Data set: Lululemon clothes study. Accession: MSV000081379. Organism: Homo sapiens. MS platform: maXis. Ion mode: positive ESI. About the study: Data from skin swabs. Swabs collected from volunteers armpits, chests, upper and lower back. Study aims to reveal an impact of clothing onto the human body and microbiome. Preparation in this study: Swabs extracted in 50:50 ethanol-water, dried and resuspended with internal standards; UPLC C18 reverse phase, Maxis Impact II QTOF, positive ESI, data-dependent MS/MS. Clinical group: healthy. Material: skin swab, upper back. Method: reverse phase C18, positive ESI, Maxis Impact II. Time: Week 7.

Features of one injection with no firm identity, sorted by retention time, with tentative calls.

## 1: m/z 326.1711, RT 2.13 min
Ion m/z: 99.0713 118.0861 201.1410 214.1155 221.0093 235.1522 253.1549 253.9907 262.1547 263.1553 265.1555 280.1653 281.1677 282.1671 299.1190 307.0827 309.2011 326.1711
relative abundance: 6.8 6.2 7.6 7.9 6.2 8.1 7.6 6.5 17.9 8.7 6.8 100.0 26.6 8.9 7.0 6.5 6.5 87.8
annotation: - [C5H12NO2+] [C13H17N2+ (loss of C2H7NO5)] - - - [C13H21N2O3+ (loss of C2H3NO2)] - [C14H20N3O2+ (loss of CH2O2 + H2O)] - [C14H21N2O3+ (loss of CH3NO2)] [C14H22N3O3+ (loss of CH2O2)] - - - - - [C15H24N3O5+ precursor]
-> Ion C15H24N3O5+, likely [M+H]+ of C15H23N3O5; structure open. A better scan would help confirm this.
Chance of each structure for C15H23N3O5 [M+H]+: O=C(O)CCCCCCCC(=O)NC(Cc1cnc[nH]1)C(=O)O (in silico): 14% | none of these: 86%

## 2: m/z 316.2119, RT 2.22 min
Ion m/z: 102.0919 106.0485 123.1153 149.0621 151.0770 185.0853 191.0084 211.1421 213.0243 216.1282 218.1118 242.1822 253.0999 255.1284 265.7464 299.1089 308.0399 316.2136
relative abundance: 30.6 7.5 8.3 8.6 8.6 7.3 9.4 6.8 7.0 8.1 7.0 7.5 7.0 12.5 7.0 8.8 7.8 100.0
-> Composition C16H30NO5+; not identified further. A better scan would help confirm this.

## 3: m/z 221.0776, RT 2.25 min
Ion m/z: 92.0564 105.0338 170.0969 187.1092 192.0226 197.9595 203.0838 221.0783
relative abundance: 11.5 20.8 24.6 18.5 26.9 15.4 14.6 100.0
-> Composition C10H14NaO4+; not identified further. This ion alone may not settle the call.

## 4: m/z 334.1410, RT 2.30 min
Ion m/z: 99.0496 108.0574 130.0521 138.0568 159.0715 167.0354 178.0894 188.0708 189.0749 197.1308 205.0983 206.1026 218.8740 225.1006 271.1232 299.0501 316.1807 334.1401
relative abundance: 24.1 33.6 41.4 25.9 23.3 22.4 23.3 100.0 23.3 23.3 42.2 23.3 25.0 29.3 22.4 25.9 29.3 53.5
annotation: - - - [C7H8NO2+ (loss of C9H12N2O3)] - [C8H7O4+ (loss of C8H13N3O)] - [C11H10NO2+ (loss of C5H10N2O3)] - - [C11H13N2O2+ (loss of C5H7NO3)] [C8H16NO5+ (loss of C8H4N2)] - [C14H13N2O+ (loss of C2H7NO4)] - - - [C16H20N3O5+ precursor]
-> Tentatively Golotimod, NC(CCC(=O)NC(Cc1c[nH]c2ccccc12)C(=O)O)C(=O)O (C16H19N3O5, [M+H]+).
Chance of each structure for C16H19N3O5 [M+H]+: Golotimod, NC(CCC(=O)NC(Cc1c[nH]c2ccccc12)C(=O)O)C(=O)O: 58% | none of these: 42%

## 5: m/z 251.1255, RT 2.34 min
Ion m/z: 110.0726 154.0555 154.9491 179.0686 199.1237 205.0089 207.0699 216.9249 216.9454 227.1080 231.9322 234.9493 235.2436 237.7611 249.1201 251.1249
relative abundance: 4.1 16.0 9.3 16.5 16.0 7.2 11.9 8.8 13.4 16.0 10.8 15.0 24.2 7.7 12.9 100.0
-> Best ion formula, uncertain: C12H20NaO4+. A better scan would help confirm this.

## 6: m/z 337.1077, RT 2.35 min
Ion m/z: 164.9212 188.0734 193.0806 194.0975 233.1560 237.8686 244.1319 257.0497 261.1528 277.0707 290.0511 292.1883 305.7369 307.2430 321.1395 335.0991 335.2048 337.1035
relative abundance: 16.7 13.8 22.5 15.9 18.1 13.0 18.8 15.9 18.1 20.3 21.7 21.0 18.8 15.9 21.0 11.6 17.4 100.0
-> Best ion formula, uncertain: C18H18NaO5+. This ion alone may not settle the call. Some main peaks are unassigned, so the spectrum may be mixed.

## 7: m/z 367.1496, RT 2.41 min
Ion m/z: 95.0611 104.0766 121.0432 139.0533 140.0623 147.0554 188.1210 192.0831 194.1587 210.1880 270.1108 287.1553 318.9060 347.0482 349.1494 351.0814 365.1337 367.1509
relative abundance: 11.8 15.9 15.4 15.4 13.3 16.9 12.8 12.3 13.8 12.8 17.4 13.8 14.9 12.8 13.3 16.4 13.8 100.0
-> Fragments with one fitting formula: 95.0611 C5H7N2+. No confident formula. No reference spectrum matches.

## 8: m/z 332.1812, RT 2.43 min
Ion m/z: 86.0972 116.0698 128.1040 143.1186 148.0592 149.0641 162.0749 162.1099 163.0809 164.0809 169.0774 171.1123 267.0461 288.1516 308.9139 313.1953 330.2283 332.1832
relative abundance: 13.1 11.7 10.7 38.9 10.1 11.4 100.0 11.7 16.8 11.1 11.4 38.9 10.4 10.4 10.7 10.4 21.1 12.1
annotation: [C5H12N+] [C5H10NO2+] - [C7H15N2O+ (loss of C7H11NO5)] [C5H10NO4+ (loss of C9H16N2O2)] - [C6H12NO4+ (loss of C8H14N2O2)] - - - [C11H9N2+ (loss of C3H17NO6)] [C8H15N2O2+ (loss of C6H11NO4)] - - - - - [C14H26N3O6+ precursor]
-> Best ion formula, uncertain: C14H26N3O6+.

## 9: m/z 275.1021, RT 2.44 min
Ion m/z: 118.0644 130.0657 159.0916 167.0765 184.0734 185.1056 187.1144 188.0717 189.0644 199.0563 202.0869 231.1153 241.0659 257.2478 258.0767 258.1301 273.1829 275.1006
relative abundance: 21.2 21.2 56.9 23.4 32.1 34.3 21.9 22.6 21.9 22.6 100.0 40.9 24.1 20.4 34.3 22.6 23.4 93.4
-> Mass differences fit NH3 to 258.0767. Tentative formulas, best first: C14H15N2O4+ 0.87. The first would be C14H14N2O4 as [M+H]+. Under C14H15N2O4+: fragment formulas: 258.0767 C14H12NO4+, 231.1153 C13H15N2O2+, 202.0869 C12H12NO2+, 189.0644 C10H9N2O2+, 188.0717 C11H10NO2+, 185.1056 C12H13N2+, 159.0916 C10H11N2+, 130.0657 C9H8N+, 118.0644 C8H8N+. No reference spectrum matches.

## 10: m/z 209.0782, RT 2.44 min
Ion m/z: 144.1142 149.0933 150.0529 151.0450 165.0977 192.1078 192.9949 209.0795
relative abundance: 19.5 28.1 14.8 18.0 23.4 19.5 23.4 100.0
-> Best ion formula, uncertain: C9H14NaO4+. A better scan would help confirm this.

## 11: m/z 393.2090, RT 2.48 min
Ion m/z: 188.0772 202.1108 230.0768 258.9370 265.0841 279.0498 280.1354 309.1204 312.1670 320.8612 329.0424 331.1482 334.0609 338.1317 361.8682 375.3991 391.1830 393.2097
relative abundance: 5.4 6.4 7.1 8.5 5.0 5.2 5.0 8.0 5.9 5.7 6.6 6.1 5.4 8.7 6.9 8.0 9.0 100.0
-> Best ion formula, uncertain: C16H34NaO9+. This ion alone may not settle the call.

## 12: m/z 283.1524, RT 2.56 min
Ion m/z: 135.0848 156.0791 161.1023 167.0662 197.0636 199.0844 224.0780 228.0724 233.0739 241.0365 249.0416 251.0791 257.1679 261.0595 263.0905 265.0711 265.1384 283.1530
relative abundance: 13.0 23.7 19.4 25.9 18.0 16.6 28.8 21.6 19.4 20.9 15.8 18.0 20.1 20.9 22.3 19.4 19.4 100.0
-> Best ion formula, uncertain: C15H23O5+. A better scan would help confirm this. Some main peaks are unassigned, so the spectrum may be mixed.

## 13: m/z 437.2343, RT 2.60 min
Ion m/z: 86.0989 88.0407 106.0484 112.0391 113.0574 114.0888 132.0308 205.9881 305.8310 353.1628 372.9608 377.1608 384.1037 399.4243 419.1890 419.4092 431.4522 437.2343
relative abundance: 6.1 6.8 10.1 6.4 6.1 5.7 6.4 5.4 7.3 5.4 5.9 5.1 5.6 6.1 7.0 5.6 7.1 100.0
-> Composition C18H38NaO10+; not identified further. This ion alone may not settle the call.

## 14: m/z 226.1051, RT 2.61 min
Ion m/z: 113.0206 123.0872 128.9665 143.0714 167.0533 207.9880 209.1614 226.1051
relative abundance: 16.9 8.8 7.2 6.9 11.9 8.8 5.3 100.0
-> Composition C9H17NNaO4+; not identified further. This ion alone may not settle the call.

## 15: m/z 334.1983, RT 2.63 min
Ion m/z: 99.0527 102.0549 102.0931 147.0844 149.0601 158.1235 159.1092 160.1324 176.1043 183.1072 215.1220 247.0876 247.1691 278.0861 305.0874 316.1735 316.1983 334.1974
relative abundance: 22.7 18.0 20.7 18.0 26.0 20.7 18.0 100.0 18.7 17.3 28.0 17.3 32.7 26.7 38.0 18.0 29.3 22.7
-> Composition C14H28N3O6+; not identified further. A better scan would help confirm this.

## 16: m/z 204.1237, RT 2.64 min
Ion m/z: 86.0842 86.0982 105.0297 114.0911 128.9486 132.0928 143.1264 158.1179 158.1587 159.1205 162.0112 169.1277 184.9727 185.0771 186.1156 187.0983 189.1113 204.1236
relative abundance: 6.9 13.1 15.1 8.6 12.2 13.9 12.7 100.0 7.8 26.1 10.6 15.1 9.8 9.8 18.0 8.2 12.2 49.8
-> Best ion formula, uncertain: C9H18NO4+.

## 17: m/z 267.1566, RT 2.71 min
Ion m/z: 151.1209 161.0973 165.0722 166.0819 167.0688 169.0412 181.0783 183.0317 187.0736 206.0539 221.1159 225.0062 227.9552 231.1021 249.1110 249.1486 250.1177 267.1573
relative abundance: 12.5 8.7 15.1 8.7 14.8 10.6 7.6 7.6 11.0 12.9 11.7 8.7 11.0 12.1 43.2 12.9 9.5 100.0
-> Best ion formula, uncertain: C15H23O4+. A better scan would help confirm this.

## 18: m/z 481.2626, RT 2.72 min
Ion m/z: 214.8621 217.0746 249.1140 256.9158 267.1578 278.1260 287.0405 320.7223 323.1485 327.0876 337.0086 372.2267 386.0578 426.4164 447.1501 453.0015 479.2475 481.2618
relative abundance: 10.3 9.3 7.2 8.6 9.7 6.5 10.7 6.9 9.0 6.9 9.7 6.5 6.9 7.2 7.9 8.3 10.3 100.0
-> Best ion formula, uncertain: C20H42NaO11+. This ion alone may not settle the call.

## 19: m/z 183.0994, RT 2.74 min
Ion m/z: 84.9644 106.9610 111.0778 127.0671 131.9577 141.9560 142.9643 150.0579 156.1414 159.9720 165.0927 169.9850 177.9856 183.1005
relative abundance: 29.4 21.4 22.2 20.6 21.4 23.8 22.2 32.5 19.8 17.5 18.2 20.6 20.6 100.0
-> Best ion formula, uncertain: C10H15O3+. A better scan would help confirm this. Some main peaks are unassigned, so the spectrum may be mixed.

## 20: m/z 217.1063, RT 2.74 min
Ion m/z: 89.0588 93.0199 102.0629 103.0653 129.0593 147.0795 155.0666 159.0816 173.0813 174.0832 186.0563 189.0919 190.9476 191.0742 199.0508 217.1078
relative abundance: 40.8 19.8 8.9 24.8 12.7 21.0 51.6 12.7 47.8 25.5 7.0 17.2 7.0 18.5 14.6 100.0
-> Composition C10H17O5+; not identified further. A better scan would help confirm this.

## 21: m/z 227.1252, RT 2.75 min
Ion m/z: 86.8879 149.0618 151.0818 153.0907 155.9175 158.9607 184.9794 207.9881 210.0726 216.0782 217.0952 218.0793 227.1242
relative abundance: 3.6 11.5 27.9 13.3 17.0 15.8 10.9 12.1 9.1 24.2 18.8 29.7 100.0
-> Composition C10H20NaO4+; not identified further. This ion alone may not settle the call. Some main peaks are unassigned, so the spectrum may be mixed.

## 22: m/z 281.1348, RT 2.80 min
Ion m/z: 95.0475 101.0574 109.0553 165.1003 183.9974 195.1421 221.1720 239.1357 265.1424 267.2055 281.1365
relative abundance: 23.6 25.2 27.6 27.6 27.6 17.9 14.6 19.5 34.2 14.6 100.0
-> Best ion formula, uncertain: C15H21O5+. A better scan would help confirm this.

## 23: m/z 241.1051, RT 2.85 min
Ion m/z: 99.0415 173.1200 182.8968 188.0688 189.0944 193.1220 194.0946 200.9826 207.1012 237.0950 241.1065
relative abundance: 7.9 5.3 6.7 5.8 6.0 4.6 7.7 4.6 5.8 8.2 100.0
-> Best ion formula, uncertain: C10H18NaO5+. This ion alone may not settle the call.

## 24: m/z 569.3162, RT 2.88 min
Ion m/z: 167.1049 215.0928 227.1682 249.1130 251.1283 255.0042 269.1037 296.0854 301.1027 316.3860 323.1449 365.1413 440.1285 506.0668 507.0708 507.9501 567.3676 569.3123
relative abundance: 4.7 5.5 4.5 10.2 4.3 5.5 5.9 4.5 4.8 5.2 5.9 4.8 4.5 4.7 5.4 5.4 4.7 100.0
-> Best ion formula, uncertain: C24H50NaO13+. This ion alone may not settle the call.

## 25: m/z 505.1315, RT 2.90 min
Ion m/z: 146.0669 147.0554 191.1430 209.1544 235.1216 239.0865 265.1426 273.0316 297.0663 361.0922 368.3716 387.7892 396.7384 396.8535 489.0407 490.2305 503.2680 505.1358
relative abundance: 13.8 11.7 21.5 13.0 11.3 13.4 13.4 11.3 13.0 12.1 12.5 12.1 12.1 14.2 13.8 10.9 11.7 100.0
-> Best ion formula, uncertain: C22H26NaO12+. This ion alone may not settle the call.
